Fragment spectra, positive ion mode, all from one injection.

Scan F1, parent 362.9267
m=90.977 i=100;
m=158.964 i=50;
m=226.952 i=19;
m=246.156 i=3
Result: Likely inorganic or metal-containing ion. Confidence 0.80. tR 0.6 min.

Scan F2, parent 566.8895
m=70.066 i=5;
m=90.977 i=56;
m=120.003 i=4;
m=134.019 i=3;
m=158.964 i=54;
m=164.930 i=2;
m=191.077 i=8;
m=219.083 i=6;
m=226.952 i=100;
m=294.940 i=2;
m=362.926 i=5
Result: Likely inorganic or metal-containing ion. Confidence 0.80. tR 0.6 min.

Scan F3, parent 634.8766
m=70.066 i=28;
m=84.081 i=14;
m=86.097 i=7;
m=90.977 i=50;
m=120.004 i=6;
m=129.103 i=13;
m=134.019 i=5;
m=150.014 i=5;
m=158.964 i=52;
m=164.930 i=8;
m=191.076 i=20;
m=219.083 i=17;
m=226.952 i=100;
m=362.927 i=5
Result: Small ions: 129.103 C6H13N2O+, 86.097 C5H12N+, 84.081 C5H10N+. No confident formula. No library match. tR 0.6 min.

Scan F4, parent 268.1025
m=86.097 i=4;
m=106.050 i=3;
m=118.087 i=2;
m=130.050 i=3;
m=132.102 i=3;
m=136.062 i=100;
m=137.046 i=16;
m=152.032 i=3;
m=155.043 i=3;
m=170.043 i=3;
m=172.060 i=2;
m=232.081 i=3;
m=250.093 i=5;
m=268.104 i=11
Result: Small ions: 137.046 C5H5N4O+, 136.062 C5H6N5+. Often a marker: 136.062 (protonated adenine); isomers are possible. No confident formula. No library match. tR 0.7 min.

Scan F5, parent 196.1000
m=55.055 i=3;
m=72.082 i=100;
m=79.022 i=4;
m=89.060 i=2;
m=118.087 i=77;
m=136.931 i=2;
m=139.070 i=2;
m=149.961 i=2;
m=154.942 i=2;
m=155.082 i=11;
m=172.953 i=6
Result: Small ions: 118.087 C5H12NO2+. No confident formula. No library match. tR 0.8 min.

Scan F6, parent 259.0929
m=72.081 i=2;
m=84.045 i=100 "C4H6NO+ (loss of C6H9NO5)";
m=84.081 i=3;
m=86.097 i=3;
m=102.055 i=7 "C4H8NO2+ (loss of C6H7NO4)";
m=110.072 i=3;
m=130.050 i=45 "C5H8NO3+ (loss of C5H7NO3)";
m=148.061 i=18 "C5H10NO4+ (loss of C5H5NO2)";
m=167.082 i=3;
m=195.077 i=6 "C9H11N2O3+ (loss of CH2O2 + H2O)";
m=213.087 i=3;
m=223.072 i=4;
m=241.082 i=21 "C10H13N2O5+ (loss of H2O)";
m=259.092 i=7 "C10H15N2O6+ (precursor)"
Result: [M+H-H2O]+ of C10H16N2O7; a weak lead is Glu-glu, NC(CCC(=O)O)C(=O)NC(CCC(=O)O)C(=O)O or something close to it. Likely class: Carboxylic acids and derivatives. Confidence 0.54. tR 0.9 min.
Structure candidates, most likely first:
- Glu-glu, NC(CCC(=O)O)C(=O)NC(CCC(=O)O)C(=O)O as [M+H-H2O]+, p=0.54
- PyroGlu-Glu, O=C(O)CCC(NC(=O)C1CCC(=O)N1)C(=O)O as [M+H]+, p=0.17
- .gamma.-Glutamyl-L-glutamic Acid, NC(CCC(=O)NC(CCC(=O)O)C(=O)O)C(=O)O as [M+H-H2O]+, p=0.08
- none of these, p=0.21

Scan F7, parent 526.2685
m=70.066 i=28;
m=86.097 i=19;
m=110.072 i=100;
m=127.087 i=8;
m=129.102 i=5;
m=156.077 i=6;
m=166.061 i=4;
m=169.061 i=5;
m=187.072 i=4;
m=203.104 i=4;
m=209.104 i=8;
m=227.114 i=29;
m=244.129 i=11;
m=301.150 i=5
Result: Small ions: 169.061 C7H9N2O3+, 156.077 C6H10N3O2+, 127.087 C6H11N2O+, 110.072 C5H8N3+. Often a marker: 110.072 (histidine immonium); isomers are possible. No confident formula. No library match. tR 1.1 min.

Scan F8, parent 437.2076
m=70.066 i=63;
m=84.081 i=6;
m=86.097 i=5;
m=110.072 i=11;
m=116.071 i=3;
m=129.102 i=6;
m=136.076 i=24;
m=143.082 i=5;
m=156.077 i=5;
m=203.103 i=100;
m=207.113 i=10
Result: Small ions: 143.082 C6H11N2O2+, 136.076 C8H10NO+, 129.102 C6H13N2O+, 110.072 C5H8N3+, 84.081 C5H10N+. Often a marker: 136.076 (tyrosine immonium); isomers are possible. No confident formula. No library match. tR 1.1 min.

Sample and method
Organism or sample type: Bacteroides vulgatus
MS platform: Q Exactive
Preparation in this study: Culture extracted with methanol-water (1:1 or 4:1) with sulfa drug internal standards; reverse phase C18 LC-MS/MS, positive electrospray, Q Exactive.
Treatment: chemical mixture added
Time: 0 h
Extract: methanol-water 1:1
Method: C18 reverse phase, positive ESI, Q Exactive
Strain: ATCC 8482
Study: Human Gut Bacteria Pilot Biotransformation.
Tags: biotransformation, hamburger
Repository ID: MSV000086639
